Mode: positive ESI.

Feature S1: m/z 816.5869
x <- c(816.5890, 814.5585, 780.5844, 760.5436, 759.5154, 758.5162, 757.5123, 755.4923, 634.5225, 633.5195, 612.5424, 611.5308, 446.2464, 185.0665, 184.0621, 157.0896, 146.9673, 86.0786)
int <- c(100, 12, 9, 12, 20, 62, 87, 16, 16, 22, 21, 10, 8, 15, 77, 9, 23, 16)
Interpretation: Losses from the precursor: C3H9N to 757.5123. Fragments: 757.5123 C43H75NaO7P+, 612.5424 C35H76NNaO3P+. Tentative composition C46H84NNaO7P+. Elutes at 9.6 min.

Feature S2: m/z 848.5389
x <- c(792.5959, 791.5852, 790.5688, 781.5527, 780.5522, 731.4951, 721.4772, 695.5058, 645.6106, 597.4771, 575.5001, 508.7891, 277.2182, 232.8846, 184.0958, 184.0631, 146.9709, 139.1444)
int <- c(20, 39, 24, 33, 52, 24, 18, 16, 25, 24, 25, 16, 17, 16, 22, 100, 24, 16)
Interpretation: Tentative composition C45H80NNaO10P+. Another ion of the same compound would help confirm this. Elutes at 9.4 min.

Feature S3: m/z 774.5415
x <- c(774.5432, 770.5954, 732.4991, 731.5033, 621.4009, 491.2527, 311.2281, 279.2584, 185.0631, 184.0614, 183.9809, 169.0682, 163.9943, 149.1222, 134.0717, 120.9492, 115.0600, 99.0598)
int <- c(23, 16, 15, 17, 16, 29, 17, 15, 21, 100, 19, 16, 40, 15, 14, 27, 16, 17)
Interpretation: Losses from the precursor: C3H6 to 732.4991. Tentative composition C45H77NO7P+. A better scan would help confirm this. Elutes at 9.9 min.

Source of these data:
Source: Homo sapiens
Instrument: maXis
This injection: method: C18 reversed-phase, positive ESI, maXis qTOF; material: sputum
Study: Cross Sectional CF Sputum Samples
